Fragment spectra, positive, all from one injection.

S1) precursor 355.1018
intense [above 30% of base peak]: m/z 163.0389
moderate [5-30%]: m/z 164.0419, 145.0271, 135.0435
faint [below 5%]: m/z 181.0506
[M+H]+ of C16H18O9, probably Chlorogenic Acid, O=C(C=Cc1ccc(O)c(O)c1)OC1CC(O)(C(=O)O)CC(O)C1O. Likely class: Cinnamic acids and derivatives. Confidence 0.87. RT = 1.6 min.
Annotated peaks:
  181.0506 = C9H9O4+ from *OC(=O)C=Cc1ccc(O)c(O)c1
  163.0389 = C9H7O3+ caffeoyl acylium
  145.0271 = C9H5O2+
  135.0435 = C8H7O2+ from *C=Cc1ccc(O)c(O)c1
Possible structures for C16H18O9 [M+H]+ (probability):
  Chlorogenic Acid, O=C(C=Cc1ccc(O)c(O)c1)OC1CC(O)(C(=O)O)CC(O)C1O 87%
  Cryptochlorogenic acid, O=C(C=Cc1ccc(O)c(O)c1)OC1C(O)CC(O)(C(=O)O)CC1O 4%
  something else 9%

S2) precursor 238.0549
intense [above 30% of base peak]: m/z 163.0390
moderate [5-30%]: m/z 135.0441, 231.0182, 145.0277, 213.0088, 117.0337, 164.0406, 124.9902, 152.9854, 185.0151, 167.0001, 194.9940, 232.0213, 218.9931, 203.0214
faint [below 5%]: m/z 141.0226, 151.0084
Reads as calcium adduct ion (CaC7H18O4S+). Confidence 0.79. RT = 2.1 min

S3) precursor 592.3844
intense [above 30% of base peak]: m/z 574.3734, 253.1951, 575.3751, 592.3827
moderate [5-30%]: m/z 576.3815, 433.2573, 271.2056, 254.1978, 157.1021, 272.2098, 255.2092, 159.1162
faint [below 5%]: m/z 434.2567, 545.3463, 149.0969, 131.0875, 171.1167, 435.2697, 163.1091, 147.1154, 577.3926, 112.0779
Ion C33H54NO8+, likely [M+H]+ of C33H53NO8; structure open. Likely class: Steroids and steroid derivatives. Confidence 0.74. RT = 2.8 min.
Annotated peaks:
  592.3827 = precursor
  574.3734 = C33H52NO7+ (H2O lost)
  545.3463 = C32H49O7+ (CH5NO lost)
  434.2567 = C24H36NO6+
  433.2573 = C25H37O6+
  271.2056 = C19H27O+
  255.2092 = C19H27+
  253.1951 = C19H25+
  159.1162 = C12H15+
  157.1021 = C12H13+
  149.0969 = C10H13O+

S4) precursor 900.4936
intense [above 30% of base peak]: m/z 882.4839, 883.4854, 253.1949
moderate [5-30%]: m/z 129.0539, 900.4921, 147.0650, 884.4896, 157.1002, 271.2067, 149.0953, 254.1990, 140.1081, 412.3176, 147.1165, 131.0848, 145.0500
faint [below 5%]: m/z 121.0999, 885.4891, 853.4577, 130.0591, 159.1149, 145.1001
[M+H]+ of C45H73NO17; a weak lead is CC1CNC2(OC3CC4C5CC=C6CC(OC7OC(CO)C(O)C(OC8OC(CO)C(O)C(O)C8O)C7OC7OC(C)C(O)C(O)C7O)CCC6(C)C5CCC4(C)C3C2C)C(O)C1 or something close to it. Likely class: Steroids and steroid derivatives. Confidence 0.52. RT = 2.8 min.
Annotated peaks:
  900.4921 = precursor
  882.4839 = C45H72NO16+ (H2O lost)
  853.4577 = C44H69O16+ (CH5NO lost)
  271.2067 = C19H27O+
  253.1949 = C19H25+
  157.1002 = C12H13+
  149.0953 = C10H13O+
  147.1165 = C11H15+
  147.0650 = C6H11O4+
  145.0500 = C6H9O4+
  140.1081 = C8H14NO+
  131.0848 = C10H11+
  129.0539 = C6H9O3+
  121.0999 = C9H13+

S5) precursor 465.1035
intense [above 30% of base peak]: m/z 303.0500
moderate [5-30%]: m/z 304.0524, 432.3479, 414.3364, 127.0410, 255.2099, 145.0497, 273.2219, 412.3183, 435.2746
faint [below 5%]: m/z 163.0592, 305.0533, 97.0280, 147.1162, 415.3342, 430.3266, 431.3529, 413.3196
Ion formula C21H21O12+; adduct and structure open. Likely class: Flavonoids. This scan alone may not settle the call. Confidence 0.93. RT = 2.9 min.
Annotated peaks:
  303.0500 = C15H11O7+
  145.0497 = C6H9O4+
Possible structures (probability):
  Delphinidin 3-galactoside, [O-]c1c(O)cc(-c2[o+]c3cc(O)cc(O)c3cc2OC2OC(CO)C(O)C(O)C2O)cc1O as [M+H]+ 18%
  Delphinidin 3-galactoside, OCC1OC(Oc2cc3c(O)cc(O)cc3[o+]c2-c2cc(O)c(O)c(O)c2)C(O)C(O)C1O as [M]+ 9%
  Isoquercitroside, O=c1c(OC2OC(C(O)CO)C(O)C2O)c(-c2ccc(O)c(O)c2)oc2cc(O)cc(O)c12 as [M+H]+ 4%
  something else 69%

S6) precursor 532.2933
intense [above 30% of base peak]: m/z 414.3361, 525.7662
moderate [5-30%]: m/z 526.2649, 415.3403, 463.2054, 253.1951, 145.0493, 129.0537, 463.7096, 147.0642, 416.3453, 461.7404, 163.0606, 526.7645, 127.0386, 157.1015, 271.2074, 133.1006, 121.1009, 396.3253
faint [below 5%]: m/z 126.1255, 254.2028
Fragments with one fitting formula: 157.1015 C12H13+, 121.1009 C9H13+. No confident formula. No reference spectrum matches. RT = 3.3 min

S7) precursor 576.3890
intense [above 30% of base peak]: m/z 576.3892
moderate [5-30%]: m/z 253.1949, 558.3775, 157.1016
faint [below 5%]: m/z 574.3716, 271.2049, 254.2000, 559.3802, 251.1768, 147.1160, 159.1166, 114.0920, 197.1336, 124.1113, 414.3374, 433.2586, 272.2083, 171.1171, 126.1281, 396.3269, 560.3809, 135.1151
Tentative composition C33H54NO7+. Confidence 0.69. RT = 3.3 min.
Annotated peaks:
  576.3892 = precursor
  558.3775 = C33H52NO6+ (H2O lost)
  433.2586 = C25H37O6+
  414.3374 = C27H44NO2+
  396.3269 = C27H42NO+
  271.2049 = C19H27O+
  253.1949 = C19H25+
  197.1336 = C15H17+
  171.1171 = C13H15+
  159.1166 = C12H15+
  157.1016 = C12H13+
  147.1160 = C11H15+
  126.1281 = C8H16N+
  124.1113 = C8H14N+
  114.0920 = C6H12NO+
Possible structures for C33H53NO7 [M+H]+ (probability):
  3beta-{O-glucopyranosyloxy}-22alphaN-spirosol-5-ene, CC1CCC2(NC1)OC1CC3C4CC=C5CC(OC6OC(CO)C(O)C(O)C6O)CCC5(C)C4CCC3(C)C1C2C 50%
  something else 50%

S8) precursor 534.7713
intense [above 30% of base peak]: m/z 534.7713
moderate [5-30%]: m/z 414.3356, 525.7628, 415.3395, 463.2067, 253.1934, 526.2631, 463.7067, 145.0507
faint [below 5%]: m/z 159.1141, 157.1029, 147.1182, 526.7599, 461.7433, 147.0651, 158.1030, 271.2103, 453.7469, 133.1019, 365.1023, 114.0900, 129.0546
Fragments with one fitting formula: 133.1019 C10H13+. No confident formula. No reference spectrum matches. RT = 3.3 min

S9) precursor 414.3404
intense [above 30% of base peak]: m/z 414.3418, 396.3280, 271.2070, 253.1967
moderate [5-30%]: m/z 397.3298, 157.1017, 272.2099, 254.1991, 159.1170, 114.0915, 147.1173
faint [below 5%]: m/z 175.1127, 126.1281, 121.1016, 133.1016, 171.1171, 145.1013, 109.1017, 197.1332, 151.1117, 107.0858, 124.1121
Losses from the precursor: H2O to 396.3280. Fragments with one fitting formula: 171.1171 C13H15+, 159.1170 C12H15+, 157.1017 C12H13+, 147.1173 C11H15+, 145.1013 C11H13+, 133.1016 C10H13+, 126.1281 C8H16N+, 121.1016 C9H13+, 109.1017 C8H13+, 107.0858 C8H11+. Tentative formulas, best first: C24H48NO2S+ 0.20. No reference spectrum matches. RT = 3.4 min

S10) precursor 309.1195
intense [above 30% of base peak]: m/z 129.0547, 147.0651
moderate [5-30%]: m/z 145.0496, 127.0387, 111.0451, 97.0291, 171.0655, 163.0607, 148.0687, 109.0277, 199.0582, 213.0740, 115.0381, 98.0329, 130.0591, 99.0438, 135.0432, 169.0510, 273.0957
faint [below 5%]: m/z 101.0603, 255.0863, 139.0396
Tentative composition C12H21O9+. Confidence 0.71. RT = 3.4 min.
Annotated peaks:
  273.0957 = C12H17O7+ (2 H2O lost)
  255.0863 = C12H15O6+ (3 H2O lost)
  213.0740 = C10H13O5+ (C2H8O4 lost)
  171.0655 = C8H11O4+
  163.0607 = C6H11O5+
  147.0651 = C6H11O4+
  145.0496 = C6H9O4+
  139.0396 = C7H7O3+
  135.0432 = C8H7O2+
  129.0547 = C6H9O3+
  127.0387 = C6H7O3+
  115.0381 = C5H7O3+
  111.0451 = C6H7O2+
  109.0277 = C6H5O2+
  101.0603 = C5H9O2+
  99.0438 = C5H7O2+
  97.0291 = C5H5O2+
Possible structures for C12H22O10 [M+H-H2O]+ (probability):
  Neohesperidose, CC1OC(OC2C(O)OC(CO)C(O)C2O)C(O)C(O)C1O 20%
  something else 80%

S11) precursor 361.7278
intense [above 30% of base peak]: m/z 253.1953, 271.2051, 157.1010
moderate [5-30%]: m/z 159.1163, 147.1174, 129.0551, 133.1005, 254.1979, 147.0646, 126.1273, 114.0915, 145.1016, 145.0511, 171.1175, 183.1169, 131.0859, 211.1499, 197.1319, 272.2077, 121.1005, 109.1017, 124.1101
Fragments with one fitting formula: 159.1163 C12H15+, 157.1010 C12H13+, 147.1174 C11H15+, 145.1016 C11H13+, 131.0859 C10H11+, 126.1273 C8H16N+, 109.1017 C8H13+. No confident formula. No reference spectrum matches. RT = 3.4 min

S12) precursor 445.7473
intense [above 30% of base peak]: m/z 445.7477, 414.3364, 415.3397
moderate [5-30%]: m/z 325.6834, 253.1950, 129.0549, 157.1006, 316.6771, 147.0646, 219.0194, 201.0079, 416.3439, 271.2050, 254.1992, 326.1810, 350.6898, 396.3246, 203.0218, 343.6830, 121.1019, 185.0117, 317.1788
Fragments with one fitting formula: 121.1019 C9H13+. No confident formula. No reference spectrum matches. RT = 3.4 min

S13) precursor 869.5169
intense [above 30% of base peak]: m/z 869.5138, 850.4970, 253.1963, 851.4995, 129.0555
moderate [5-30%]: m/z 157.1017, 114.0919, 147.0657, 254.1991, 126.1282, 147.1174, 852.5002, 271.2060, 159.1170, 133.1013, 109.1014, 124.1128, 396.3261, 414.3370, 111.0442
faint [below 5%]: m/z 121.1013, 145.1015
Fragments with one fitting formula: 159.1170 C12H15+, 157.1017 C12H13+, 147.1174 C11H15+, 145.1015 C11H13+, 133.1013 C10H13+, 126.1282 C8H16N+, 124.1128 C8H14N+, 121.1013 C9H13+, 109.1014 C8H13+. No confident formula. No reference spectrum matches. RT = 3.5 min

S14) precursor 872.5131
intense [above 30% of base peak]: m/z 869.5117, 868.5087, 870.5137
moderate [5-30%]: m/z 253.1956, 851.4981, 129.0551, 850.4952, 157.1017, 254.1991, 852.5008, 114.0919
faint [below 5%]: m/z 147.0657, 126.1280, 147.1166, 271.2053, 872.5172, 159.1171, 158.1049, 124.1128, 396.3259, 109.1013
Fragments with one fitting formula: 157.1017 C12H13+, 114.0919 C6H12NO+. No confident formula. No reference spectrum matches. RT = 3.5 min

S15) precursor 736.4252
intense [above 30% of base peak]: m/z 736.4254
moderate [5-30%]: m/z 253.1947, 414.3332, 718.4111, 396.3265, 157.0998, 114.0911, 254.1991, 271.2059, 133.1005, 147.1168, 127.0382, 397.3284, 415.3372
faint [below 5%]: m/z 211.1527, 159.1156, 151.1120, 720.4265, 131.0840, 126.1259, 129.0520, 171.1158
Ion C39H62NO12+, likely [M+H]+ of C39H61NO12; structure open. Likely class: Steroids and steroid derivatives. Confidence 0.87. RT = 3.6 min.
Annotated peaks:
  736.4254 = precursor
  718.4111 = C39H60NO11+ (H2O lost)
  397.3284 = C24H45O4+
  396.3265 = C27H42NO+
  271.2059 = C19H27O+
  253.1947 = C19H25+
  171.1158 = C13H15+
  159.1156 = C12H15+
  157.0998 = C12H13+
  151.1120 = C10H15O+
  147.1168 = C11H15+
  133.1005 = C10H13+
  131.0840 = C10H11+
  127.0382 = C6H7O3+
  114.0911 = C6H12NO+

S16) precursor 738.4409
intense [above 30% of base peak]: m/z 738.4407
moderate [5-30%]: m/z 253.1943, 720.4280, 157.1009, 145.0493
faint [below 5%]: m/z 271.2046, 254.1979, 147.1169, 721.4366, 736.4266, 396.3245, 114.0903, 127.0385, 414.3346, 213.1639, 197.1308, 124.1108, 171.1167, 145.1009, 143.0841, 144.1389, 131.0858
[M+H]+ of C39H63NO12; a weak lead is CC1CCC2(NC1)OC1CC3C4CC=C5CC(OC6OC(CO)C(O)C(OC7OC(CO)C(O)C(O)C7O)C6O)CCC5(C)C4CCC3(C)C1C2C or something close to it. Likely class: Steroids and steroid derivatives. Confidence 0.52. RT = 3.6 min.
Annotated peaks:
  738.4407 = precursor
  720.4280 = C39H62NO11+ (H2O lost)
  414.3346 = C27H44NO2+
  396.3245 = C27H42NO+
  271.2046 = C19H27O+
  253.1943 = C19H25+
  213.1639 = C16H21+
  197.1308 = C15H17+
  171.1167 = C13H15+
  157.1009 = C12H13+
  147.1169 = C11H15+
  145.1009 = C11H13+
  145.0493 = C6H9O4+
  144.1389 = C8H18NO+
  143.0841 = C11H11+
  131.0858 = C10H11+
  127.0385 = C6H7O3+
  124.1108 = C8H14N+
  114.0903 = C6H12NO+
Possible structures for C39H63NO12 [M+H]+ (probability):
  CC1CCC2(NC1)OC1CC3C4CC=C5CC(OC6OC(CO)C(O)C(OC7OC(CO)C(O)C(O)C7O)C6O)CCC5(C)C4CCC3(C)C1C2C 21%
  CC1CCC2(NC1)OC1CC3C4CC=C5CC(OC6OC(CO)C(OC7OC(CO)C(O)C(O)C7O)C(O)C6O)CCC5(C)C4CCC3(C)C1C2C (in silico) 7%
  something else 72%

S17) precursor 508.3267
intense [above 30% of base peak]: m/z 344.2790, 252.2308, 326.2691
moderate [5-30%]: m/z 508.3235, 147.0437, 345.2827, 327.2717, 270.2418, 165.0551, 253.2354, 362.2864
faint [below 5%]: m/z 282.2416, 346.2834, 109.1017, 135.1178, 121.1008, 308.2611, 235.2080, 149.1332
Tentative composition C28H46NO7+. Confidence 0.78. RT = 4.1 min.
Annotated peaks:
  508.3235 = precursor
  362.2864 = C26H36N+
  344.2790 = C19H38NO4+
  326.2691 = C19H36NO3+
  282.2416 = C17H32NO2+
  270.2418 = C16H32NO2+
  252.2308 = C16H30NO+
  165.0551 = C9H9O3+
  147.0437 = C9H7O2+
  109.1017 = C8H13+

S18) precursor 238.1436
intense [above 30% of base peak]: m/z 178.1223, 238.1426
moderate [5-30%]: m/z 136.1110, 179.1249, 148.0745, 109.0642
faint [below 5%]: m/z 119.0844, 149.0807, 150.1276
Ion C13H20NO3+, likely [M+H]+ of C13H19NO3; structure open. Confidence 0.86. RT = 4.3 min.
Annotated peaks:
  238.1426 = precursor
  178.1223 = C11H16NO+ (C2H4O2 lost)
  148.0745 = C9H10NO+ (C4H10O2 lost)
  136.1110 = C9H14N+
  109.0642 = C7H9O+

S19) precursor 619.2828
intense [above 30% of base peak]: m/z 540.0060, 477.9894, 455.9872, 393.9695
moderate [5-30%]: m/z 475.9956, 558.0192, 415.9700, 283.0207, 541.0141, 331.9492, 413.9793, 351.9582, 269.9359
Ion formula C27H49NaO12P+; adduct and structure open. This scan alone may not settle the call. Some main peaks are unassigned, so the spectrum may be mixed. RT = 5.3 min

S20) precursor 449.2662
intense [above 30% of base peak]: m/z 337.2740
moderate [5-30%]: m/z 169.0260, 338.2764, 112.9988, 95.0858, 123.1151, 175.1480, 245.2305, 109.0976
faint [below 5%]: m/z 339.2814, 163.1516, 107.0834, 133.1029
[M+H]+ of C22H41O7P; a weak lead is CCCCCC=CCC=CCCCCCCCC(=O)OCC(O)COP(=O)(O)OC or something close to it. Likely class: Glycerophospholipids. Confidence 0.59. RT = 6.2 min.
Annotated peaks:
  337.2740 = C21H37O3+
  175.1480 = C13H19+
  169.0260 = C4H10O5P+
  112.9988 = CH6O4P+
  95.0858 = C7H11+
Possible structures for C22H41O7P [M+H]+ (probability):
  CCCCCC=CCC=CCCCCCCCC(=O)OCC(O)COP(=O)(O)OC 59%
  CCCCCC=CCC=CCCCCCCCC(=O)OC(CO)COP(=O)(O)OC (in silico) 4%
  something else 37%

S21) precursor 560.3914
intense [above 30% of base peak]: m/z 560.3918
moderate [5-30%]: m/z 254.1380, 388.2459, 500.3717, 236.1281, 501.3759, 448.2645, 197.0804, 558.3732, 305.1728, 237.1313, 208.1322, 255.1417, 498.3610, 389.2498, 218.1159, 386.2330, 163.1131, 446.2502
Ion C31H55NNaO6+, likely [M+Na]+ of C31H55NO6; structure open. Confidence 0.82. RT = 8.4 min.
Annotated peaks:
  560.3918 = precursor
  448.2645 = C23H39NNaO6+
  446.2502 = C23H37NNaO6+
  388.2459 = C21H35NNaO4+
  386.2330 = C21H33NNaO4+
  236.1281 = C13H18NO3+
  197.0804 = C10H13O4+

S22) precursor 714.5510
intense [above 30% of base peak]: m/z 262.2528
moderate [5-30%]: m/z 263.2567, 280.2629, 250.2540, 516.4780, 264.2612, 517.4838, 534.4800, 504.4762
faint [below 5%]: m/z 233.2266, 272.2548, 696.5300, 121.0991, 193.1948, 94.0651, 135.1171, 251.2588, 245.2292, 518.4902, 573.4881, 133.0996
A weak lead: HexCer 34:2;O3, C40H75NO9, [M+H]+. Confidence 0.52. RT = 8.7 min.
Annotated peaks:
  517.4838 = C31H65O5+
  516.4780 = C34H62NO2+
  504.4762 = C33H62NO2+
  280.2629 = C18H34NO+
  262.2528 = C18H32N+
  250.2540 = C17H32N+
  233.2266 = C17H29+
  193.1948 = C14H25+

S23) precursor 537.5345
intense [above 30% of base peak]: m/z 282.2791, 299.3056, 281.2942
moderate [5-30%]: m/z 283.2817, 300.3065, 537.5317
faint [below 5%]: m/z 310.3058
[M+H]+ of C34H68N2O2; a weak lead is N-[2-(hexadecanoylamino)ethyl]hexadecanamide, CCCCCCCCCCCCCCCC(=O)NCCNC(=O)CCCCCCCCCCCCCCC or something close to it. Likely class: Fatty Acyls. Confidence 0.68. RT = 9.0 min.
Annotated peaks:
  537.5317 = precursor
  299.3056 = C18H39N2O+
  282.2791 = C18H36NO+
  281.2942 = C18H37N2+
Possible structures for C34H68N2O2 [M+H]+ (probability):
  N-[2-(hexadecanoylamino)ethyl]hexadecanamide, CCCCCCCCCCCCCCCC(=O)NCCNC(=O)CCCCCCCCCCCCCCC 68%
  something else 32%

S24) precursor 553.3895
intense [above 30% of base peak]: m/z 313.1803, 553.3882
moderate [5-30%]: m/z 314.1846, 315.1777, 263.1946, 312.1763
Ion C30H58NaO5S+, likely [M+Na]+ of C30H58O5S; structure open. Confidence 0.71. RT = 9.3 min.
Possible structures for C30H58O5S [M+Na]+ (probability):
  Didodecyl 3,3'-sulphinylbispropionate, CCCCCCCCCCCCOC(=O)CC[S+]([O-])CCC(=O)OCCCCCCCCCCCC 37%
  something else 63%

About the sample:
Organism or sample type: Solanum umbelliferum
Instrument: maXis
Material: leaf
Method: maXis QTOF, C18, positive mode
Project: 3D Nightshade MaXis
Repository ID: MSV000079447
